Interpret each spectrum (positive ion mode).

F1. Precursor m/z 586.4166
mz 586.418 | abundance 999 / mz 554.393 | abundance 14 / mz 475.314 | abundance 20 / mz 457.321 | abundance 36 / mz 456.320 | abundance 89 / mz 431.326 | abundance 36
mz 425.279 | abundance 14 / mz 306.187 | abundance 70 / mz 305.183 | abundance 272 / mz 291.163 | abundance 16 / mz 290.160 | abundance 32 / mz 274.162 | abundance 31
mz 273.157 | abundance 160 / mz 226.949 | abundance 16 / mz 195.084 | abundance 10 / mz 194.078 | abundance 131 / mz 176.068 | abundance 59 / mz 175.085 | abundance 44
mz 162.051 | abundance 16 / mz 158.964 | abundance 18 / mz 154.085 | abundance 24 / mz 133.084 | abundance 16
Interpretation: Tentative formulas, best first: C34H56N3O5+ (score 0.09, explains 91%). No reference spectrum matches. Observed at 799 s.

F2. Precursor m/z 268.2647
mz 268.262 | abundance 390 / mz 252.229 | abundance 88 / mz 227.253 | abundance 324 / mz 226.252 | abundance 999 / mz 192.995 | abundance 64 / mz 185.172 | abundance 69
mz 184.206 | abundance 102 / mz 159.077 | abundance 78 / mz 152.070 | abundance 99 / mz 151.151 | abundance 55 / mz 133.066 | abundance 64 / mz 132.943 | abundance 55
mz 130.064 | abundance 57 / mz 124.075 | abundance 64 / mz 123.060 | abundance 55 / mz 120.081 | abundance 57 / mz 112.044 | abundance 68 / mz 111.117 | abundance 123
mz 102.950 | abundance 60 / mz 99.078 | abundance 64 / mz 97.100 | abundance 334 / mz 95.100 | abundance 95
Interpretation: Neutral losses: C2H2O to 226.252. Composition C17H34NO+; not identified further. A better scan would help confirm this. Observed at 660 s.
Structure candidates for C17H33NO [M+H]+, most likely first: CCCCC=CCCCCCCCCCNC(C)=O (in silico) (13%) | none of these (87%)

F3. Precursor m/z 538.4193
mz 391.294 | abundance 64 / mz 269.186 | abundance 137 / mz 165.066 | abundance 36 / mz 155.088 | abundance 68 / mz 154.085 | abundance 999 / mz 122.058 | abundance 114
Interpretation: Tentative formulas, best first: C30H56N3O5+ (score 0.13, explains 81%). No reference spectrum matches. Observed at 801 s.

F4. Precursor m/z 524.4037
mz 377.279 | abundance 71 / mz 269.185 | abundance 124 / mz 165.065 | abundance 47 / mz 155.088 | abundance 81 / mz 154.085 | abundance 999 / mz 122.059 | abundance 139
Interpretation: Tentative formulas, best first: C29H54N3O5+ (score 0.17, explains 88%). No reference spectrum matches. Observed at 765 s.

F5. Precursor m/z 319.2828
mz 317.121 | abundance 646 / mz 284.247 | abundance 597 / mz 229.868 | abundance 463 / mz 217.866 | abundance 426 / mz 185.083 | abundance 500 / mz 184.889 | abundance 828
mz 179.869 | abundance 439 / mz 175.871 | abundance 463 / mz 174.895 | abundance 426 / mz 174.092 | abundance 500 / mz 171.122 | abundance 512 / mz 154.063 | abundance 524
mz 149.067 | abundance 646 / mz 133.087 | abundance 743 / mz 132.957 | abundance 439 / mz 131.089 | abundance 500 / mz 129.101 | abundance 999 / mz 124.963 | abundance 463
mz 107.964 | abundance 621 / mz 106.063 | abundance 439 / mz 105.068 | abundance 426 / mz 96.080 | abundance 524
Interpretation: Neutral losses: H2O + NH3 to 284.247. Fragments with one fitting formula: 96.080 C6H10N+. No formula scored well. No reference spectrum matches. Observed at 696 s.

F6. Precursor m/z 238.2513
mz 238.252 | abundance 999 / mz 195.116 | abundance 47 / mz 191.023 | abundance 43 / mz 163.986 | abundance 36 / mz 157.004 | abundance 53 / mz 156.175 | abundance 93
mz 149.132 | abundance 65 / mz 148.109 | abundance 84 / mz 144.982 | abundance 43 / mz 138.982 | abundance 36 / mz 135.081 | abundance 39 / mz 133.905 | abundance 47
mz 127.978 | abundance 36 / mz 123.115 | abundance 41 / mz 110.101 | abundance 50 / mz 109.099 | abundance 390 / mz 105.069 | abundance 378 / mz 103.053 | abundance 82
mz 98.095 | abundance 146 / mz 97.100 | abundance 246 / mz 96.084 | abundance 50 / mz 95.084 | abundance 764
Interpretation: Best ion formula, uncertain: C16H32N+. Observed at 635 s.

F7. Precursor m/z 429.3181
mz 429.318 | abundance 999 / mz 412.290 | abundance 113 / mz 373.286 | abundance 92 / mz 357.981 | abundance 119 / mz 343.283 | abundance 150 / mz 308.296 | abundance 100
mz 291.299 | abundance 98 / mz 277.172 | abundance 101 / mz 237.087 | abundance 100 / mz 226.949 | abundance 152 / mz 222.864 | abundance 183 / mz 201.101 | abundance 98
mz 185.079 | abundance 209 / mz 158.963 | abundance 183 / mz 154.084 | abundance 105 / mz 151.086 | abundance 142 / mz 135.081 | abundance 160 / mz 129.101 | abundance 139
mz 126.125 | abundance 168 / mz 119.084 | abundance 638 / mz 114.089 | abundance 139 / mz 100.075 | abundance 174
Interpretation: Neutral losses: NH3 to 412.290. Fragments with one fitting formula: 126.125 C8H16N+. Tentative formulas, best first: C25H41N4O2+ (score 0.36, explains 62%). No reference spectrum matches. Observed at 624 s.

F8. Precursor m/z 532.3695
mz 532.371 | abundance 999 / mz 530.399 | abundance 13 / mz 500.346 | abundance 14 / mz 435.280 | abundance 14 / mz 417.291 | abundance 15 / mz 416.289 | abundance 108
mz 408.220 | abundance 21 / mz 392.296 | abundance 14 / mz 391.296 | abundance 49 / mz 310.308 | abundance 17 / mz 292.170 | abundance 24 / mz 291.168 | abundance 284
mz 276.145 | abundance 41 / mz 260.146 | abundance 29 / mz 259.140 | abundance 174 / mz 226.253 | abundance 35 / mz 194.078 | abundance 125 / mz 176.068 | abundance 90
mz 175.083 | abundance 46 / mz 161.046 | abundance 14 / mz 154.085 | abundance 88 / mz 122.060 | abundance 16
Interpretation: Tentative formulas, best first: C28H55NO6P+ (score 0.09, explains 97%). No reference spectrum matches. Observed at 743 s.

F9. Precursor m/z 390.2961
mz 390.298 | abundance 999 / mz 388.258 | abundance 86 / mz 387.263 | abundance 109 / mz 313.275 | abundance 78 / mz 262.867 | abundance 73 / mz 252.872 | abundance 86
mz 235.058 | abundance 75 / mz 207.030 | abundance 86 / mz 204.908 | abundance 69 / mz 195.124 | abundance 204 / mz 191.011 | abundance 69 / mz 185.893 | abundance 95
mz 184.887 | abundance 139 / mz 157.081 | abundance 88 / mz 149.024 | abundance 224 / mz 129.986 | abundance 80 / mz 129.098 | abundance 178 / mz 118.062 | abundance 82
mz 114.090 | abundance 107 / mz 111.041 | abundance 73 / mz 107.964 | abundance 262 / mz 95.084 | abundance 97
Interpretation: Composition C22H41NNaO3+; not identified further. This ion alone may not settle the call. Observed at 769 s.

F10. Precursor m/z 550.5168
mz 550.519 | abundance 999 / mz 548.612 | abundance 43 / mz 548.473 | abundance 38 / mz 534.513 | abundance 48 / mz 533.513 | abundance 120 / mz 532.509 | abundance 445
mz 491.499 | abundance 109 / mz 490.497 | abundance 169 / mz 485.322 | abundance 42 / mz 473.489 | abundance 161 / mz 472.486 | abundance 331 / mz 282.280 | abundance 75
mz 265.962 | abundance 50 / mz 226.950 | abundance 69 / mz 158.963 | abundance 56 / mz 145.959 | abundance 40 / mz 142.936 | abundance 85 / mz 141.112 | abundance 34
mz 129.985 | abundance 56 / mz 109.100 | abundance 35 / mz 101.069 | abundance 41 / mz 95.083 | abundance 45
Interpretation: Neutral losses: C2H4O2 to 490.497. Peaks explained: 532.509 C35H66NO2+, 490.497 C33H64NO+, 472.486 C33H62N+, 109.100 C8H13+, 95.083 C7H11+. Likely formula C35H67NO3 ([M+H]+, ion C35H68NO3+). Observed at 880 s.

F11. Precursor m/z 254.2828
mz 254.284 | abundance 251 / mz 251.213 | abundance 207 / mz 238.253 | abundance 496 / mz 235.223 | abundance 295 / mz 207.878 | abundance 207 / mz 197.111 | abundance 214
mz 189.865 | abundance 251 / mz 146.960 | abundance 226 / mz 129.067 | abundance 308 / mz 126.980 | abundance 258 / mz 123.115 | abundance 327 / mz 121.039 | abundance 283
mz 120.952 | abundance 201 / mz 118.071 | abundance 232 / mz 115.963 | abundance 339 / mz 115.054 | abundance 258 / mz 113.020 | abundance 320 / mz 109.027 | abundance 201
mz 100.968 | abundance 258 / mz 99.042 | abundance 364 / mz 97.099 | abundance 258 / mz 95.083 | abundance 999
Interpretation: Best ion formula, uncertain: C17H36N+. This ion alone may not settle the call. Much of the strong signal is not assigned to this ion. Observed at 636 s.

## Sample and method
Species: Xenorhabdus
Mass spectrometer: impact
Preparation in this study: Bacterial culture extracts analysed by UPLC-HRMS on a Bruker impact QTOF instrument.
Data set: Xenorhabdus Photorhabdus GoetheUni
Tags: Xenorhabdus, Photorhabus
